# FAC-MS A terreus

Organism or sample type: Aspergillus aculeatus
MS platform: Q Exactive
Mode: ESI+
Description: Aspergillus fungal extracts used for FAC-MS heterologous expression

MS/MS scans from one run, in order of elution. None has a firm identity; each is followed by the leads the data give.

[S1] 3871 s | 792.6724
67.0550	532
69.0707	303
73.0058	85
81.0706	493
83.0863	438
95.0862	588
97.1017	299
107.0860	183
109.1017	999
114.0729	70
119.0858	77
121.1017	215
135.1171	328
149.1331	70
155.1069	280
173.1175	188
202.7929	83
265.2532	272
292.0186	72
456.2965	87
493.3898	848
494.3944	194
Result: Small ions: 121.1017 C9H13+, 119.0858 C9H11+, 109.1017 C8H13+, 107.0860 C8H11+, 97.1017 C7H13+, 95.0862 C7H11+, 83.0863 C6H11+, 81.0706 C6H9+, 69.0707 C5H9+, 67.0550 C5H7+.

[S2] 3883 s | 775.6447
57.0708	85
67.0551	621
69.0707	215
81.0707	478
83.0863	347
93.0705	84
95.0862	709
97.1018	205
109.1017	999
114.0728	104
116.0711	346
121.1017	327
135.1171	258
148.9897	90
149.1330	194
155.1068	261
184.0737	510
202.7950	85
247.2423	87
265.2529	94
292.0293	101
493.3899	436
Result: Small ions: 121.1017 C9H13+, 116.0711 C5H10NO2+, 109.1017 C8H13+, 97.1018 C7H13+, 95.0862 C7H11+, 93.0705 C7H9+, 83.0863 C6H11+, 81.0707 C6H9+, 69.0707 C5H9+, 67.0551 C5H7+, 57.0708 C4H9+.

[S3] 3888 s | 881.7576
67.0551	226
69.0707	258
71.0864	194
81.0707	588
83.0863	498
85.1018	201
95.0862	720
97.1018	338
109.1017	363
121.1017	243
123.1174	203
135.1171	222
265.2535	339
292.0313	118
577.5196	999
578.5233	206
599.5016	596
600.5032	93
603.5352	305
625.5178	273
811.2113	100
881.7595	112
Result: Small ions: 123.1174 C9H15+, 121.1017 C9H13+, 109.1017 C8H13+, 97.1018 C7H13+, 95.0862 C7H11+, 85.1018 C6H13+, 83.0863 C6H11+, 81.0707 C6H9+, 71.0864 C5H11+, 69.0707 C5H9+, 67.0551 C5H7+.

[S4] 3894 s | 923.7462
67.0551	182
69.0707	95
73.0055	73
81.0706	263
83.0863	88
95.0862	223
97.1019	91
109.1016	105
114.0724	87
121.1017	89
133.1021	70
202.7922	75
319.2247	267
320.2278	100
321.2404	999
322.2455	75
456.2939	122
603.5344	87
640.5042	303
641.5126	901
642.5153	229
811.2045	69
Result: Small ions: 133.1021 C10H13+, 121.1017 C9H13+, 109.1016 C8H13+, 97.1019 C7H13+, 95.0862 C7H11+, 83.0863 C6H11+, 81.0706 C6H9+, 69.0707 C5H9+, 67.0551 C5H7+.

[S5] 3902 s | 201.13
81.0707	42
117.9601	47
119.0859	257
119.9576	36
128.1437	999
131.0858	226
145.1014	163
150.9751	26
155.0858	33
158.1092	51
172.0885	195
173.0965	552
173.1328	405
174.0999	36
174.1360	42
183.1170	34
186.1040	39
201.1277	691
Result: Small ions: 128.1437 C8H18N+.

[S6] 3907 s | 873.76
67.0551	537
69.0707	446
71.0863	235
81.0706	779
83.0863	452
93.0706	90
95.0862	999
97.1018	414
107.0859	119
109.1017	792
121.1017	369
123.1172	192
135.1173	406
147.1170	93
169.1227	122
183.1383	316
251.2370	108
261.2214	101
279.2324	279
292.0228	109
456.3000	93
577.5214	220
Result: Small ions: 147.1170 C11H15+, 123.1172 C9H15+, 121.1017 C9H13+, 109.1017 C8H13+, 107.0859 C8H11+, 97.1018 C7H13+, 95.0862 C7H11+, 93.0706 C7H9+, 83.0863 C6H11+, 81.0706 C6H9+, 71.0863 C5H11+, 69.0707 C5H9+, 67.0551 C5H7+.

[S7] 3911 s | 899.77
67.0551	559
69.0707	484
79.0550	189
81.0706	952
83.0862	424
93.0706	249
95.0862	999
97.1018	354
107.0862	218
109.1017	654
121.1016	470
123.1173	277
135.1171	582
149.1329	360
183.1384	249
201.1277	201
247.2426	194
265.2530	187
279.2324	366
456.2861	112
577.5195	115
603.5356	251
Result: Small ions: 123.1173 C9H15+, 121.1016 C9H13+, 109.1017 C8H13+, 107.0862 C8H11+, 97.1018 C7H13+, 95.0862 C7H11+, 93.0706 C7H9+, 83.0862 C6H11+, 81.0706 C6H9+, 79.0550 C6H7+, 69.0707 C5H9+, 67.0551 C5H7+.

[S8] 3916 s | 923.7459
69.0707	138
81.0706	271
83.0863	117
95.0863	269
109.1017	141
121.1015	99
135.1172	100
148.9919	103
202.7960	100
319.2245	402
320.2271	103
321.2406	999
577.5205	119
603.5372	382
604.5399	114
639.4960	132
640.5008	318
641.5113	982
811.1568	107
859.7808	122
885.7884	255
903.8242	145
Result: Small ions: 121.1015 C9H13+, 109.1017 C8H13+, 95.0863 C7H11+, 83.0863 C6H11+, 81.0706 C6H9+, 69.0707 C5H9+.

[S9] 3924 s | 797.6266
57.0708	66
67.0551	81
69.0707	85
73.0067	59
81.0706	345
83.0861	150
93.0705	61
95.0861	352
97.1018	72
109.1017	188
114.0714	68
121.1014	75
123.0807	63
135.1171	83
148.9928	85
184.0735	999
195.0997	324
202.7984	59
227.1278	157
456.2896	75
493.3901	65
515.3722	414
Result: Small ions: 121.1014 C9H13+, 109.1017 C8H13+, 97.1018 C7H13+, 95.0861 C7H11+, 93.0705 C7H9+, 83.0861 C6H11+, 81.0706 C6H9+, 69.0707 C5H9+, 67.0551 C5H7+, 57.0708 C4H9+.

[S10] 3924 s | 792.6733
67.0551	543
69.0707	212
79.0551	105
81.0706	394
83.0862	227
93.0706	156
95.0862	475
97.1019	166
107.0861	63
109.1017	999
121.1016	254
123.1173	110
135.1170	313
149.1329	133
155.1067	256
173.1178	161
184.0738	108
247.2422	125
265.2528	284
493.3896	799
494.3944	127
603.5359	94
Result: Small ions: 123.1173 C9H15+, 121.1016 C9H13+, 109.1017 C8H13+, 107.0861 C8H11+, 97.1019 C7H13+, 95.0862 C7H11+, 93.0706 C7H9+, 83.0862 C6H11+, 81.0706 C6H9+, 79.0551 C6H7+, 69.0707 C5H9+, 67.0551 C5H7+.

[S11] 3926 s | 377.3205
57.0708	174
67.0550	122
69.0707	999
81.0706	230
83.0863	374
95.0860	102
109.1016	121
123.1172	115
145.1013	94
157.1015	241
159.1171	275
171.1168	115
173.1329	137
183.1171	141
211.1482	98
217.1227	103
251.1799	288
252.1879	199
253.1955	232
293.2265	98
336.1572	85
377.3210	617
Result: Small ions: 159.1171 C12H15+, 157.1015 C12H13+, 145.1013 C11H13+, 123.1172 C9H15+, 109.1016 C8H13+, 95.0860 C7H11+, 83.0863 C6H11+, 81.0706 C6H9+, 69.0707 C5H9+, 67.0550 C5H7+.

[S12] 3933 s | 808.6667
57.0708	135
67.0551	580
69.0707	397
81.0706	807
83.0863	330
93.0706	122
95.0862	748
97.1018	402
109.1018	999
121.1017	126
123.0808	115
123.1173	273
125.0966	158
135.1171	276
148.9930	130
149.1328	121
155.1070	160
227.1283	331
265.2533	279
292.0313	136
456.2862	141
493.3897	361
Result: Small ions: 125.0966 C8H13O+, 123.1173 C9H15+, 123.0808 C8H11O+, 121.1017 C9H13+, 109.1018 C8H13+, 97.1018 C7H13+, 95.0862 C7H11+, 93.0706 C7H9+, 83.0863 C6H11+, 81.0706 C6H9+, 69.0707 C5H9+, 67.0551 C5H7+.

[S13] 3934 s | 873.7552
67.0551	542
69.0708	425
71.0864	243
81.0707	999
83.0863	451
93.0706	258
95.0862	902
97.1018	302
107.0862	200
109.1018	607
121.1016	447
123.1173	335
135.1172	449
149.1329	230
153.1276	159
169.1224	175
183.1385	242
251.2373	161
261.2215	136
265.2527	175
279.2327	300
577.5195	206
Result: Small ions: 123.1173 C9H15+, 121.1016 C9H13+, 109.1018 C8H13+, 107.0862 C8H11+, 97.1018 C7H13+, 95.0862 C7H11+, 93.0706 C7H9+, 83.0863 C6H11+, 81.0707 C6H9+, 71.0864 C5H11+, 69.0708 C5H9+, 67.0551 C5H7+.

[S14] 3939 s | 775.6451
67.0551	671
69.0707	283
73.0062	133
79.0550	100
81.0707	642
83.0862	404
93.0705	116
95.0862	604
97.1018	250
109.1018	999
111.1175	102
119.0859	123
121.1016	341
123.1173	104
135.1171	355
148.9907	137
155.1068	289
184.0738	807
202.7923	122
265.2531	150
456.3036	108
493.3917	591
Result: Small ions: 123.1173 C9H15+, 121.1016 C9H13+, 119.0859 C9H11+, 111.1175 C8H15+, 109.1018 C8H13+, 97.1018 C7H13+, 95.0862 C7H11+, 93.0705 C7H9+, 83.0862 C6H11+, 81.0707 C6H9+, 79.0550 C6H7+, 69.0707 C5H9+, 67.0551 C5H7+.

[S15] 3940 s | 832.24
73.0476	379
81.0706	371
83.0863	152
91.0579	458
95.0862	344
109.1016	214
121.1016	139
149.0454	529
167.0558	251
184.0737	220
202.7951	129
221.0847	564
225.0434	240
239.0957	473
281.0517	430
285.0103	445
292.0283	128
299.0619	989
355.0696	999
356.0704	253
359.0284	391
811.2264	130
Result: Small ions: 121.1016 C9H13+, 109.1016 C8H13+, 95.0862 C7H11+, 83.0863 C6H11+, 81.0706 C6H9+.

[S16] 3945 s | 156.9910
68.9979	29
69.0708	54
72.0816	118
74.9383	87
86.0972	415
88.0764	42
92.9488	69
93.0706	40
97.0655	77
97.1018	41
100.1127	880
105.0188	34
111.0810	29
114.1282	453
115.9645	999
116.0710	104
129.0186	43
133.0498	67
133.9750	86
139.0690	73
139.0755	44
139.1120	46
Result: Not annotated.

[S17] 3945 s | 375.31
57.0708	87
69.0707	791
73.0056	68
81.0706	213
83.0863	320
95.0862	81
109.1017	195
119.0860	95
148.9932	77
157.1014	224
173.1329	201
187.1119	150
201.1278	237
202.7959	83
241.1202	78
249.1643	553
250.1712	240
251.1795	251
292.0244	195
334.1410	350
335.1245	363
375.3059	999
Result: Small ions: 157.1014 C12H13+, 119.0860 C9H11+, 109.1017 C8H13+, 95.0862 C7H11+, 83.0863 C6H11+, 81.0706 C6H9+, 69.0707 C5H9+, 57.0708 C4H9+.

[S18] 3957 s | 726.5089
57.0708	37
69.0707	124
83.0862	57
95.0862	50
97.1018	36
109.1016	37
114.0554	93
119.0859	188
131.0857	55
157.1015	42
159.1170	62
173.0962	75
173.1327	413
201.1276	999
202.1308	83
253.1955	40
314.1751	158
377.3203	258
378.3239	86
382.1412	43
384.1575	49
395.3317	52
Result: Small ions: 159.1170 C12H15+, 131.0857 C10H11+, 119.0859 C9H11+, 114.0554 C5H8NO2+, 95.0862 C7H11+, 83.0862 C6H11+, 69.0707 C5H9+.

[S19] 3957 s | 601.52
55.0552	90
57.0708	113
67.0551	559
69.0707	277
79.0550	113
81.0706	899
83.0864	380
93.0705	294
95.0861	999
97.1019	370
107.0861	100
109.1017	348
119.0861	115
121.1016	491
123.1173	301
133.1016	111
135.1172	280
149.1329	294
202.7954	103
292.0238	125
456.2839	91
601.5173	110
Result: Small ions: 133.1016 C10H13+, 123.1173 C9H15+, 121.1016 C9H13+, 119.0861 C9H11+, 109.1017 C8H13+, 107.0861 C8H11+, 97.1019 C7H13+, 95.0861 C7H11+, 93.0705 C7H9+, 83.0864 C6H11+, 81.0706 C6H9+, 79.0550 C6H7+, 69.0707 C5H9+, 67.0551 C5H7+, 57.0708 C4H9+.

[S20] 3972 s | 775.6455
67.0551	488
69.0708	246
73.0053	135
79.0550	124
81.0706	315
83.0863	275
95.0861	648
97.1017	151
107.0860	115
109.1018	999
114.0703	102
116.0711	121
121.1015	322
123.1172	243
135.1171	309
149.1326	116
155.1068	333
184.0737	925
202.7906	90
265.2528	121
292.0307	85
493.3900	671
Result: Small ions: 123.1172 C9H15+, 121.1015 C9H13+, 116.0711 C5H10NO2+, 109.1018 C8H13+, 107.0860 C8H11+, 97.1017 C7H13+, 95.0861 C7H11+, 83.0863 C6H11+, 81.0706 C6H9+, 79.0550 C6H7+, 69.0708 C5H9+, 67.0551 C5H7+.

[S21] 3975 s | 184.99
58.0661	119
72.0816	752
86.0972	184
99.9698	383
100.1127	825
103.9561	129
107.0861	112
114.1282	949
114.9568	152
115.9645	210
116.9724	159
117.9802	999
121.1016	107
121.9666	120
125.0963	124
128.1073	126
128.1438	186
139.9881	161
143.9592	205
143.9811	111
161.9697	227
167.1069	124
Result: Unknown.

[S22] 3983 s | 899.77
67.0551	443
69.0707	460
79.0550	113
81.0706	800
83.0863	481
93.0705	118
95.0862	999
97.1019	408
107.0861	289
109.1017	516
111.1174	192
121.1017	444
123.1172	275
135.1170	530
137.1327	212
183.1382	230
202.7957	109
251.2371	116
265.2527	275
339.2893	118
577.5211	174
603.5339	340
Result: Small ions: 137.1327 C10H17+, 123.1172 C9H15+, 121.1017 C9H13+, 111.1174 C8H15+, 109.1017 C8H13+, 107.0861 C8H11+, 97.1019 C7H13+, 95.0862 C7H11+, 93.0705 C7H9+, 83.0863 C6H11+, 81.0706 C6H9+, 79.0550 C6H7+, 69.0707 C5H9+, 67.0551 C5H7+.
